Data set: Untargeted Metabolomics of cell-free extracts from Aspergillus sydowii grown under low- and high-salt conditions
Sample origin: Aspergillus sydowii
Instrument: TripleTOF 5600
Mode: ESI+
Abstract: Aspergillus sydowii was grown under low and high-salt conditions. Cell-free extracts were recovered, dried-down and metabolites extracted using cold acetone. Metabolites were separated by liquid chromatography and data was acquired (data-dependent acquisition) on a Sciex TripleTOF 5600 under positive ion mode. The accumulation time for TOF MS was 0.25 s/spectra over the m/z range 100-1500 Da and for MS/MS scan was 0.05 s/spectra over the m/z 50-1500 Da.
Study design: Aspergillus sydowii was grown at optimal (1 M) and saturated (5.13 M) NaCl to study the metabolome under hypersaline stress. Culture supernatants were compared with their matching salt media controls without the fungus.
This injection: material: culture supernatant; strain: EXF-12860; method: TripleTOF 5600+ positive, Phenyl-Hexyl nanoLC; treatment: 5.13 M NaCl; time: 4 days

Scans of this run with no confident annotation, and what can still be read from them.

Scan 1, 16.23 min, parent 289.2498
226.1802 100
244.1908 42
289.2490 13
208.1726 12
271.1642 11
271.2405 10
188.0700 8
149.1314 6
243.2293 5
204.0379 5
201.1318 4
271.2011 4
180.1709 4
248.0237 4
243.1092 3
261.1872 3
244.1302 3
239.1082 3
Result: Neutral losses: C2H7N to 244.1908. Ranked ion formulas (unconfirmed): C15H33N2O3+ (score 0.59, explains 38%). Top candidate: [M+H]+ of C15H32N2O3. Under C15H33N2O3+: peaks explained: 271.2405 C15H31N2O2+, 244.1908 C13H26NO3+, 226.1802 C13H24NO2+.

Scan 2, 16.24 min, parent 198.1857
198.1855 100 C12H24NO+ (precursor)
181.1593 31 C12H21O+ loss of NH3
163.1475 20 C12H19+ loss of H2O + NH3
157.0342 14
157.0168 9
156.9631 4
95.0871 3
83.0868 3 C6H11+
171.1255 1
Result: Best ion formula, uncertain: C12H24NO+. May be an in-source fragment.

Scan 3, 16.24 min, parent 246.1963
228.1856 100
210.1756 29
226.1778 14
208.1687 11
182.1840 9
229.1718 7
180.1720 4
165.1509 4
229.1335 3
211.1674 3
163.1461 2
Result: Neutral losses: H2O to 228.1856, 2 H2O to 210.1756.

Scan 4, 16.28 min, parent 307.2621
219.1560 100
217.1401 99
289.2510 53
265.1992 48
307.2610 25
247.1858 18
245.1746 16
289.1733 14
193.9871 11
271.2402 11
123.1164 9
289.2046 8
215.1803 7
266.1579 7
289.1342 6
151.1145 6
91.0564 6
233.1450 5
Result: C20H35O2+; most likely C20H34O2 as [M+H]+. No structure assigned.

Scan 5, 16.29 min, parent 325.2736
289.2531 100 C20H33O+ loss of 2 H2O
271.2420 25 C20H31+ loss of 3 H2O
123.1171 24 C9H15+
307.1981 21
215.1794 13
307.2551 10
151.1114 10 C10H15O+
161.1303 9
147.1188 9
135.1177 8 C10H15+
133.1043 8
149.1322 8 C11H17+
189.1651 7
163.1487 7 C12H19+
109.1017 6 C8H13+
175.1481 6 C13H19+
187.1477 6
271.1719 5
Result: C20H37O3+; most likely C20H36O3 as [M+H]+. No structure assigned.

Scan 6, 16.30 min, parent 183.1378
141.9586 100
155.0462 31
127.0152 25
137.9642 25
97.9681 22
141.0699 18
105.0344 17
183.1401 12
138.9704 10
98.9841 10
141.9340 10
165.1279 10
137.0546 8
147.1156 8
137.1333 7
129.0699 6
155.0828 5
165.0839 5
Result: Best ion formula, uncertain: C11H19O2+. This scan alone may not settle the call. Much of the strong signal is not assigned to this ion.

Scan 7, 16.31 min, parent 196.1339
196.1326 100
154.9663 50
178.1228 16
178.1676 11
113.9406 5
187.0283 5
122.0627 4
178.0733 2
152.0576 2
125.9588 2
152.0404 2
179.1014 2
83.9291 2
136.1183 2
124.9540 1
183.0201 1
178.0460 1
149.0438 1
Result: Best ion formula, uncertain: C11H18NO2+.

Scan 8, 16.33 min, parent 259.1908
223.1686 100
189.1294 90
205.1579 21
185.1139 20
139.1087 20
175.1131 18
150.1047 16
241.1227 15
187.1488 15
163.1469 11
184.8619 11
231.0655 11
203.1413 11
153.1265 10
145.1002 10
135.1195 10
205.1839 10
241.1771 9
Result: Best ion formula, uncertain: C14H27O4+. This ion alone may not settle the call.
